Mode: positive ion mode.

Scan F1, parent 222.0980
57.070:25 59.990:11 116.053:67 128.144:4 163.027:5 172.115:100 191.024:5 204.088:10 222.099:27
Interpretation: [M+H]+ of C9H19NOS2; best candidate, uncertain: hydroxy N,N-dibutylcarbamodithioate, CCCCN(CCCC)C(=S)SO. Class: Organonitrogen compounds. (p = 0.59). Retention time: 14.9 min.
Chance of each structure for C9H19NOS2 [M+H]+: hydroxy N,N-dibutylcarbamodithioate, CCCCN(CCCC)C(=S)SO (59%); none of these (41%)
Fragment ions: 222.099 C9H20NOS2+ precursor; 204.088 C9H18NS2+ loss of H2O; 172.115 C9H18NS+ loss of H2OS; 128.144 C8H18N+ loss of CH2OS2; 116.053 C5H10NS+; 59.990 CH2NS+; 57.070 C4H9+

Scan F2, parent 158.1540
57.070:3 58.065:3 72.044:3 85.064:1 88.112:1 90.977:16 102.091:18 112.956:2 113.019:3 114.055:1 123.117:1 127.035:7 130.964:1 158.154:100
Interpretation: Ion formula probably C9H20NO+. Retention time: 14.9 min.

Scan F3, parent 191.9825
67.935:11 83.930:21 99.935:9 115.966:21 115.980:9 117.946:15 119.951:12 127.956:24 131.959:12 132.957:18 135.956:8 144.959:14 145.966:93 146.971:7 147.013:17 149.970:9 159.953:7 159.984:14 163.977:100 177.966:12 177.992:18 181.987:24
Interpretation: Likely inorganic or metal-containing ion. (p = 0.80). Retention time: 14.9 min.

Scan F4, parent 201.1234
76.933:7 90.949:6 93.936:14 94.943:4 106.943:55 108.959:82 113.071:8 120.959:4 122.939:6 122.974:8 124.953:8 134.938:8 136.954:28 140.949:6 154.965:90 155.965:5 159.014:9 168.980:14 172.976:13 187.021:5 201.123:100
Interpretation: Likely inorganic or metal-containing ion. (p = 0.80). Retention time: 15.0 min.

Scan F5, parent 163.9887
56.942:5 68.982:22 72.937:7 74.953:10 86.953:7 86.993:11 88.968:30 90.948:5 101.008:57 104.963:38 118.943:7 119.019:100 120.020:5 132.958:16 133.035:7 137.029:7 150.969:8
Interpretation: Likely inorganic or metal-containing ion. (p = 0.80). Retention time: 15.0 min.

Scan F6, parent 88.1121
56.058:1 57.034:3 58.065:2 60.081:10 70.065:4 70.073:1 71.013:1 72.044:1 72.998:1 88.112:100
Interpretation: Likely formula C5H13N ([M+H]+, ion C5H14N+). Class: Organonitrogen compounds. (p = 0.89). Retention time: 15.0 min.
Chance of each structure for C5H13N [M+H]+: N-ethylpropan-1-amine, CCCNCC (19%); N,N-Diethylmethylamine, CCN(C)CC (10%); N-ethylpropan-2-amine, CCNC(C)C (4%); Isoamylamine, CC(C)CCN (4%); Pentylamine, CCCCCN (4%); none of these (59%)
Fragment ions: 88.112 C5H14N+ precursor; 60.081 C3H10N+ loss of C2H4; 58.065 C3H8N+ loss of C2H6

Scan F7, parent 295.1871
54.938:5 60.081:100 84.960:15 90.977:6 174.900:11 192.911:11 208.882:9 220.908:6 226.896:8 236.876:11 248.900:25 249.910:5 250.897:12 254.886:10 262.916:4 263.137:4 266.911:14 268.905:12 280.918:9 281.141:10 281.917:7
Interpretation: Ion formula probably C12H27N2O6+. The call may need more than this one scan. Retention time: 15.0 min.

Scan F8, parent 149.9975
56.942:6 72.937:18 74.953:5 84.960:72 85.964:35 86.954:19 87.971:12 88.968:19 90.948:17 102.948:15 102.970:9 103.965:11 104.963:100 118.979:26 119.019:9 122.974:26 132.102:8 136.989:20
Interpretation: Likely inorganic or metal-containing ion. (p = 0.80). Retention time: 15.0 min.

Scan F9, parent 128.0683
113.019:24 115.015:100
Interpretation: Composition C4H11NNaO2+; not identified further. This ion alone may not settle the call. Some main peaks are unassigned, so the spectrum may be mixed. Retention time: 15.0 min.

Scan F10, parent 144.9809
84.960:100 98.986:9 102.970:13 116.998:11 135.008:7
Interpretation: Likely inorganic or metal-containing ion. (p = 0.80). Retention time: 15.0 min.

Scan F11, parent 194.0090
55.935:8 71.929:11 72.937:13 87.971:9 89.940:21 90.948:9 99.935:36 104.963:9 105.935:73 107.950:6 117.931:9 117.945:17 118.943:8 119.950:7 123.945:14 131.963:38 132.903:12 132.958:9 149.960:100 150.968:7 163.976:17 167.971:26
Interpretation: Likely inorganic or metal-containing ion. (p = 0.80). Retention time: 15.0 min.

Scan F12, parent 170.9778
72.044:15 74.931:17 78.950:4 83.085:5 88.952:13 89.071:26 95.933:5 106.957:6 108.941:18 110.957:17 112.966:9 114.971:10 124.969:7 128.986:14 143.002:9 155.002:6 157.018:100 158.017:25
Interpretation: Precursor loses C2H4O2 to 110.957. No confident formula. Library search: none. Retention time: 15.0 min.

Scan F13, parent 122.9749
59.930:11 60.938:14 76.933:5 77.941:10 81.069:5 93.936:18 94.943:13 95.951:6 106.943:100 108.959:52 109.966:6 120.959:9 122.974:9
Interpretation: Likely inorganic or metal-containing ion. (p = 0.80). Retention time: 15.0 min.

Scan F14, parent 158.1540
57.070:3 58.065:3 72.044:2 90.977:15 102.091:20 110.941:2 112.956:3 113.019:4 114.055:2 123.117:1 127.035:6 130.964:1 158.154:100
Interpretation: Ion formula probably C9H20NO+. (p = 0.67). Retention time: 15.0 min.
Fragment ions: 158.154 C9H20NO+ precursor; 123.117 C9H15+ loss of H2O + NH3; 102.091 C5H12NO+ loss of C4H8; 72.044 C3H6NO+ loss of C6H14; 58.065 C3H8N+; 57.070 C4H9+

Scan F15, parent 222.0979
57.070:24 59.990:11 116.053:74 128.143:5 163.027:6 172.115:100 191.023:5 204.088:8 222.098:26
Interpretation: [M+H]+ of C9H19NOS2; best candidate, uncertain: hydroxy N,N-dibutylcarbamodithioate, CCCCN(CCCC)C(=S)SO. Class: Organonitrogen compounds. (p = 0.59). Retention time: 15.0 min.
Chance of each structure for C9H19NOS2 [M+H]+: hydroxy N,N-dibutylcarbamodithioate, CCCCN(CCCC)C(=S)SO (59%); none of these (41%)
Fragment ions: 222.098 C9H20NOS2+ precursor; 204.088 C9H18NS2+ loss of H2O; 172.115 C9H18NS+ loss of H2OS; 128.143 C8H18N+ loss of CH2OS2; 116.053 C5H10NS+; 59.990 CH2NS+; 57.070 C4H9+

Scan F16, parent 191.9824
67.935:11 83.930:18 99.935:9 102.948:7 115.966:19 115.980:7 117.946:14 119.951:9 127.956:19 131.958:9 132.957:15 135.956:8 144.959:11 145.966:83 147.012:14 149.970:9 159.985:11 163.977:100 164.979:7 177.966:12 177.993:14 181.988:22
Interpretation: Likely inorganic or metal-containing ion. (p = 0.80). Retention time: 15.0 min.

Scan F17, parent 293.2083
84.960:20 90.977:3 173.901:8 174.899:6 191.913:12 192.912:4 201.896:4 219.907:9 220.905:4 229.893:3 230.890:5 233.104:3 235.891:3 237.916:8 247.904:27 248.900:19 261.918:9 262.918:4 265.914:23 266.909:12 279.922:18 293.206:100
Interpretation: Likely inorganic or metal-containing ion. (p = 0.80). Retention time: 15.0 min.

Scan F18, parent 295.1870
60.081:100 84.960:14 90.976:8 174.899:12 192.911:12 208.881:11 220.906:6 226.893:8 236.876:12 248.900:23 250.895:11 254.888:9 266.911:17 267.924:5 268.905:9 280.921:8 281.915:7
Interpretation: Ion formula probably C12H27N2O6+. The call may need more than this one scan. Retention time: 15.0 min.

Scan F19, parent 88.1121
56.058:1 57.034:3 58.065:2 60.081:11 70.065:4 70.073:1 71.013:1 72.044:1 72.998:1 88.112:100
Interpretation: Likely formula C5H13N ([M+H]+, ion C5H14N+). Class: Organonitrogen compounds. (p = 0.89). Retention time: 15.0 min.
Chance of each structure for C5H13N [M+H]+: N-ethylpropan-1-amine, CCCNCC (19%); N,N-Diethylmethylamine, CCN(C)CC (10%); N-ethylpropan-2-amine, CCNC(C)C (4%); Isoamylamine, CC(C)CCN (4%); Pentylamine, CCCCCN (4%); none of these (59%)
Fragment ions: 88.112 C5H14N+ precursor; 60.081 C3H10N+ loss of C2H4; 58.065 C3H8N+ loss of C2H6

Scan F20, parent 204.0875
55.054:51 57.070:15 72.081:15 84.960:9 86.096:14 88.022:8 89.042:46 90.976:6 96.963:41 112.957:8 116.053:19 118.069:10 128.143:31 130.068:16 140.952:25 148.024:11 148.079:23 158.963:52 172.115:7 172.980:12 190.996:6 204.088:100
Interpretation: Composition C9H18NS2+; not identified further. This ion alone may not settle the call. (p = 0.95). Retention time: 15.0 min.
Fragment ions: 204.088 C9H18NS2+ precursor; 172.115 C9H18NS+ loss of S; 148.024 C5H10NS2+ loss of C4H8; 130.068 C6H12NS+ loss of C3H6S; 128.143 C8H18N+ loss of CS2; 118.069 C5H12NS+ loss of C4H6S; 116.053 C5H10NS+ loss of C4H8S; 89.042 C4H9S+; 88.022 C3H6NS+; 86.096 C5H12N+; 72.081 C4H10N+; 57.070 C4H9+; 55.054 C4H7+

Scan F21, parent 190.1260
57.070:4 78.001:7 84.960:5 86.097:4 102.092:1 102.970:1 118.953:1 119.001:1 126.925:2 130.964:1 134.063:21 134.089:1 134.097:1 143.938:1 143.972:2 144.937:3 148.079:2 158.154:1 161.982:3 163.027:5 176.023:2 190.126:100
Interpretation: Ion formula probably C9H20NOS+. (p = 0.82). Retention time: 15.1 min.
Fragment ions: 190.126 C9H20NOS+ precursor; 158.154 C9H20NO+ loss of S; 148.079 C6H14NOS+ loss of C3H6; 134.063 C5H12NOS+ loss of C4H8; 102.092 C5H12NO+ loss of C4H8S; 86.097 C5H12N+; 78.001 CH4NOS+; 57.070 C4H9+

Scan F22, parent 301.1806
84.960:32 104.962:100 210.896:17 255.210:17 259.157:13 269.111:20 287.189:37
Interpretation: Composition C14H30NaO3S+; not identified further. A better scan would help confirm this. Retention time: 15.1 min.

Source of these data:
Species: Mus musculus
Instrument: Q Exactive HF
Material: pancreatic islets
Dataset: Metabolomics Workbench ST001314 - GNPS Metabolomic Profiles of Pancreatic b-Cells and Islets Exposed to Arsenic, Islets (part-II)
